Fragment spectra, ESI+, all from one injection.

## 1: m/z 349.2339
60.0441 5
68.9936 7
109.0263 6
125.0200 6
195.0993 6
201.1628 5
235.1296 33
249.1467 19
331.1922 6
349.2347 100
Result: Best ion formula, uncertain: C19H34NaO4+. Another ion of the same compound would help confirm this. Retention 12.9 min.
Peaks: 68.9936 CH2NaO2+ | 109.0263 C4H6NaO2+ | 125.0200 C4H6NaO3+ | 195.0993 C9H16NaO3+ | 235.1296 C12H20NaO3+ | 349.2347 C19H34NaO4+ precursor

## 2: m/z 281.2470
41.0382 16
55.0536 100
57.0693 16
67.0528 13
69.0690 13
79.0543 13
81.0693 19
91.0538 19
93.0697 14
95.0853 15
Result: Tentatively the lipid FA 18:2 (C18H32O2, [M+H]+). Retention 12.9 min.
Peaks: 41.0382 C3H5+ | 55.0536 C4H7+ | 57.0693 C4H9+ | 69.0690 C5H9+ | 79.0543 C6H7+ | 81.0693 C6H9+ | 91.0538 C7H7+ | 93.0697 C7H9+ | 95.0853 C7H11+

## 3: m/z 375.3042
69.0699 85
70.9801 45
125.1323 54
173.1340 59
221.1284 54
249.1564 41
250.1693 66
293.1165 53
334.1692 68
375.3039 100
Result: Composition C28H39+; not identified further. Another ion of the same compound would help confirm this. Retention 13.0 min.

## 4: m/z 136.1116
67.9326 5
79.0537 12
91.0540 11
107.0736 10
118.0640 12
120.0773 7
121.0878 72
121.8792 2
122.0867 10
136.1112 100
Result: Composition C9H14N+; not identified further. A better scan would help confirm this. Retention 13.1 min.
Peaks: 79.0537 C6H7+ (C3H7N lost) | 91.0540 C7H7+ (C2H7N lost) | 107.0736 C7H9N+• | 121.0878 C8H11N+• | 136.1112 C9H14N+ precursor

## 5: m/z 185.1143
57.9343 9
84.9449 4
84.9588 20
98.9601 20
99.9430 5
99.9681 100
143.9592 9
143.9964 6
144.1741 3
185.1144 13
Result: Reads as inorganic or metal-containing ion. Retention 13.1 min.

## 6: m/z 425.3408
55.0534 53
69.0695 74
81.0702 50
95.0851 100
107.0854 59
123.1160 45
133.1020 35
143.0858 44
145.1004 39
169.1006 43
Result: Best ion formula, uncertain: C29H45O2+. Retention 13.2 min.
Peaks: 55.0534 C4H7+ | 69.0695 C5H9+ | 81.0702 C6H9+ | 95.0851 C7H11+ | 107.0854 C8H11+ | 123.1160 C9H15+ | 143.0858 C11H11+ | 145.1004 C11H13+ | 169.1006 C13H13+

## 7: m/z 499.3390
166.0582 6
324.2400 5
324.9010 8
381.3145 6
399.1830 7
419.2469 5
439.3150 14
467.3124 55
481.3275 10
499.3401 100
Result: Best ion formula, uncertain: C31H47O5+. A better scan would help confirm this. Retention 13.2 min.
Peaks: 381.3145 C27H41O+ | 467.3124 C30H43O4+ (CH4O lost) | 499.3401 C31H47O5+ precursor

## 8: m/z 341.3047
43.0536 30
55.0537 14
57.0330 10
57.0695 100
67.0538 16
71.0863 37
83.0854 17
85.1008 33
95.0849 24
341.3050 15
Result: C21H41O3+; most likely C21H40O3 as [M+H]+. No structure assigned. Retention 13.5 min.
Ranked candidates for C21H40O3 [M+H]+: Glycidyl stearate, CCCCCCCCCCCCCCCCCC(=O)OCC1CO1 0.33 | oxiran-2-ylmethyl 16-methylheptadecanoate, CC(C)CCCCCCCCCCCCCCC(=O)OCC1CO1 0.04 | oxiran-2-ylmethyl 2-octyldecanoate, CCCCCCCCC(CCCCCCCC)C(=O)OCC1CO1 0.04 | not listed 0.59
Peaks: 43.0536 C3H7+ | 55.0537 C4H7+ | 57.0330 C3H5O+ | 57.0695 C4H9+ | 67.0538 C5H7+ | 71.0863 C5H11+ | 83.0854 C6H11+ | 85.1008 C6H13+ | 95.0849 C7H11+ | 341.3050 C21H41O3+ precursor

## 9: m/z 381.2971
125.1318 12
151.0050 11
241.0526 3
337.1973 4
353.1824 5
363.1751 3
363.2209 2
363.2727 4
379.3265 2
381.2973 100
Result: Composition C21H42NaO4+; not identified further. Another ion of the same compound would help confirm this. Retention 13.5 min.

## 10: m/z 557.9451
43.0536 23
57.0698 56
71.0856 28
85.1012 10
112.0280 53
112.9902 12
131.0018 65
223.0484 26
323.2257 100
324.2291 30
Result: Low-mass fragments fit 85.1012 C6H13+, 71.0856 C5H11+, 57.0698 C4H9+, 43.0536 C3H7+. Retention 13.5 min.

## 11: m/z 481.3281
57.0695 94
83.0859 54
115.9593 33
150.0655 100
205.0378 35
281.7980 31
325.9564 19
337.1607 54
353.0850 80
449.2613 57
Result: Low-mass fragments fit 83.0859 C6H11+, 57.0695 C4H9+. Retention 13.6 min.

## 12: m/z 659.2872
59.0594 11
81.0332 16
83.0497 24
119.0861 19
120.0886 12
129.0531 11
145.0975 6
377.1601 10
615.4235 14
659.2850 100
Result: Best ion formula, uncertain: C33H50NaO8P2+. Another ion of the same compound would help confirm this. Retention 13.6 min.
Peaks: 81.0332 C5H5O+ | 83.0497 C5H7O+ | 119.0861 C9H11+ | 659.2850 C33H50NaO8P2+ precursor

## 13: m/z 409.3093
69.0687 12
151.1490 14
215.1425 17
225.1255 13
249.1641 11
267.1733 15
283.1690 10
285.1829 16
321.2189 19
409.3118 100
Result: Tentative formulas, best first: C28H41O2+ 0.93. Under C28H41O2+: fragment formulas: 321.2189 C23H29O+, 285.1829 C19H25O2+, 283.1690 C19H23O2+, 267.1733 C19H23O+, 249.1641 C19H21+, 215.1425 C15H19O+. Retention 13.7 min.

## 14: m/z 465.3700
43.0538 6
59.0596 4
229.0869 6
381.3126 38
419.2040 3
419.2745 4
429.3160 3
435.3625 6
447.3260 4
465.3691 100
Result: Low-mass fragments fit 59.0596 C2H7N2+, 43.0538 C3H7+. Tentative formulas, best first: C32H49O2+ 0.22. Retention 13.7 min.

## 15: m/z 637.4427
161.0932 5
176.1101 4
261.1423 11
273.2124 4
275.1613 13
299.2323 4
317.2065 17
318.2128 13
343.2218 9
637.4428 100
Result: Best ion formula, uncertain: C38H62NaO6+. A better scan would help confirm this. Retention 13.9 min.
Peaks: 161.0932 C9H14NaO+ | 275.1613 C15H24NaO3+ | 299.2323 C19H32NaO+ | 317.2065 C18H30NaO3+ | 343.2218 C20H32NaO3+ | 637.4428 C38H62NaO6+ precursor

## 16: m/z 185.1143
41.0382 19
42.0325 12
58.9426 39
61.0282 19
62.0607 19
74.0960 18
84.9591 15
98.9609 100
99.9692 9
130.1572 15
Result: Reads as inorganic or metal-containing ion. A better scan would help confirm this. Retention 14.0 min.

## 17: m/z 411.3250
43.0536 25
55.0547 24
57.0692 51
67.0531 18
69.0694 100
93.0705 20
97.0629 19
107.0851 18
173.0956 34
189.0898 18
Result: Best ion formula, uncertain: C28H43O2+. Retention 14.1 min.
Peaks: 43.0536 C3H7+ | 55.0547 C4H7+ | 57.0692 C4H9+ | 67.0531 C5H7+ | 69.0694 C5H9+ | 93.0705 C7H9+ | 107.0851 C8H11+ | 173.0956 C12H13O+ | 189.0898 C12H13O2+

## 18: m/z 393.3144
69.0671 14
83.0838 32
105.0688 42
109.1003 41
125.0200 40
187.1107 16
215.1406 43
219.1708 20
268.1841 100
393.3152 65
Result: Low-mass fragments fit 109.1003 C8H13+. Retention 14.1 min.

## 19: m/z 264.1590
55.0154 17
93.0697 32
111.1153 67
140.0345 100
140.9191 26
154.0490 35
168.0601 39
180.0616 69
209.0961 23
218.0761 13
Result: C15H22NO3+; most likely C15H21NO3 as [M+H]+. No structure assigned. Much of the strong signal is not assigned to this ion. Retention 14.2 min.

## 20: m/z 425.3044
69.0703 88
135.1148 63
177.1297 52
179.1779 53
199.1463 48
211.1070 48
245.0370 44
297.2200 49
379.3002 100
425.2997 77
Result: Low-mass fragments fit 69.0703 C5H9+. Retention 14.2 min.

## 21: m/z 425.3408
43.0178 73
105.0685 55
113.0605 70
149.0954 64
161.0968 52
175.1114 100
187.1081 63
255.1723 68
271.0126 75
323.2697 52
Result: Best ion formula, uncertain: C29H45O2+. Retention 14.3 min.

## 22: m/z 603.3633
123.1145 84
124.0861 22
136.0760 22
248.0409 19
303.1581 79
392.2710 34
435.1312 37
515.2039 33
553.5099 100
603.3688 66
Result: Low-mass fragments fit 136.0760 C8H10NO+, 124.0861 C6H10N3+. Retention 14.4 min.

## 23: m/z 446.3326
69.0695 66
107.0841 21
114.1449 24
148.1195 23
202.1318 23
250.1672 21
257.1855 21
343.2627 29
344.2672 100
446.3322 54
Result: Low-mass fragments fit 69.0695 C5H9+. Retention 14.4 min.

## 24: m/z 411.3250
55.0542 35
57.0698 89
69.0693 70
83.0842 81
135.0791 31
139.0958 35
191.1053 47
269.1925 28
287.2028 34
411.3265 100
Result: Best ion formula, uncertain: C28H43O2+. Retention 14.4 min.
Peaks: 55.0542 C4H7+ | 57.0698 C4H9+ | 69.0693 C5H9+ | 135.0791 C9H11O+ | 191.1053 C12H15O2+ | 411.3265 C28H43O2+ precursor

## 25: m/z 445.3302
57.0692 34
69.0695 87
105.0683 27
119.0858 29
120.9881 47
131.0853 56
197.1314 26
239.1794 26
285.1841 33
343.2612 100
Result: Tentative formulas, best first: C28H45O4+ 0.71. Under C28H45O4+: fragment formulas: 343.2612 C23H35O2+, 285.1841 C19H25O2+, 239.1794 C18H23+, 197.1314 C15H17+, 131.0853 C10H11+, 119.0858 C9H11+, 69.0695 C5H9+, 57.0692 C4H9+. Retention 14.5 min.

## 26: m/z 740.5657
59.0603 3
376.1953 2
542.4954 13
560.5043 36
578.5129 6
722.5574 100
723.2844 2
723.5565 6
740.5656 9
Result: C42H78NO9+; most likely C42H77NO9 as [M+H]+. No structure assigned. Retention 14.8 min.
Peaks: 560.5043 C36H66NO3+ | 578.5129 C36H68NO4+ | 722.5574 C42H76NO8+ (H2O lost) | 740.5656 C42H78NO9+ precursor

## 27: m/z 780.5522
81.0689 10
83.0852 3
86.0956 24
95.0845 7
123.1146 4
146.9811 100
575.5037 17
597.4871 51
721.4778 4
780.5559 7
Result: C42H80NNaO8P+; most likely C42H80NO8P as [M+Na]+. No structure assigned. Likely class: Glycerophospholipids. Retention 15.2 min.
Peaks: 81.0689 C6H9+ | 86.0956 C5H12N+ | 95.0845 C7H11+ | 146.9811 C2H5NaO4P+ | 575.5037 C37H67O4+ | 597.4871 C39H65O4+ | 721.4778 C39H71NaO8P+ (C3H9N lost) | 780.5559 C42H80NNaO8P+ precursor

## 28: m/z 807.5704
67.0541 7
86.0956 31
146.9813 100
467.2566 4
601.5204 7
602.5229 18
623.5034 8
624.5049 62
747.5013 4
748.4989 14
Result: Probably PC 36:3, C44H82NO8P, as [M+Na]+. What was isolated is the M+1 isotope of that ion. Retention 15.3 min.

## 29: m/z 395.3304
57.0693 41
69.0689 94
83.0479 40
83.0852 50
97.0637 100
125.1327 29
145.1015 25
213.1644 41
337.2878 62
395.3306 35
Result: C28H43O+; most likely C28H42O as [M+H]+. No structure assigned. Likely class: Steroids and steroid derivatives. Retention 15.3 min.
Ranked candidates for C28H42O [M+H]+: CC(C)C(C)C=CC(C)C1CCC2C3C=CC4=CC(=O)CCC4(C)C3CCC12C 0.32 | CC(C)C(C)C=CC(C)C1CCC2C1CCC1C3(C)CCC(=O)C=C3C=CC21C 0.10 | not listed 0.58
Peaks: 57.0693 C4H9+ | 69.0689 C5H9+ | 83.0479 C5H7O+ | 83.0852 C6H11+ | 97.0637 C6H9O+ | 125.1327 C9H17+ | 145.1015 C11H13+ | 337.2878 C25H37+ (C3H6O lost) | 395.3306 C28H43O+ precursor

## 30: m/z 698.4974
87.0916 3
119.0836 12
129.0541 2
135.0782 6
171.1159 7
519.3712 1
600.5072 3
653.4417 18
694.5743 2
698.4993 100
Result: Low-mass fragments fit 171.1159 C13H15+, 129.0541 C6H9O3+, 87.0916 C4H11N2+. Retention 15.6 min.

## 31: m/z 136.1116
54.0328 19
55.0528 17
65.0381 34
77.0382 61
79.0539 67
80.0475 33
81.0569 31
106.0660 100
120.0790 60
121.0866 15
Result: Composition C9H14N+; not identified further. A better scan would help confirm this. Retention 15.6 min.
Peaks: 54.0328 C3H4N+ (C6H10 lost) | 65.0381 C5H5+ (C4H9N lost) | 77.0382 C6H5+ (C3H9N lost) | 79.0539 C6H7+ (C3H7N lost)

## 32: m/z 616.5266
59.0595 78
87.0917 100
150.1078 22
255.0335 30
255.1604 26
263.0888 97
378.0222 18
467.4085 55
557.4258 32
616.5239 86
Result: Low-mass fragments fit 87.0917 C4H11N2+, 59.0595 C2H7N2+. Retention 15.6 min.

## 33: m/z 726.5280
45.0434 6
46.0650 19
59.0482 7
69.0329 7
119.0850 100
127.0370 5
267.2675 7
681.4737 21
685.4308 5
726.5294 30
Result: Low-mass fragments fit 119.0850 C9H11+, 46.0650 C2H8N+. Retention 15.9 min.

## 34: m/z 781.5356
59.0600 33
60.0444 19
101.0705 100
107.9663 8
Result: Low-mass fragments fit 101.0705 C4H9N2O+, 60.0444 C2H6NO+, 59.0600 C2H7N2+. Retention 15.9 min.

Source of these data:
Source: Aspergillus section Flavi
Mass spectrometer: Agilent Quadrupole Time-of-Flight LC/MS
Study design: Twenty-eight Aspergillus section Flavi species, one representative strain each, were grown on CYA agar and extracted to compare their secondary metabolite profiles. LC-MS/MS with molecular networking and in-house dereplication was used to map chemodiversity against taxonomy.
This injection: material: agar culture plugs; time: 7 days; extract: isopropanol:ethyl acetate (1:3) with 1% formic acid; medium: Czapek yeast agar (CYA)
Data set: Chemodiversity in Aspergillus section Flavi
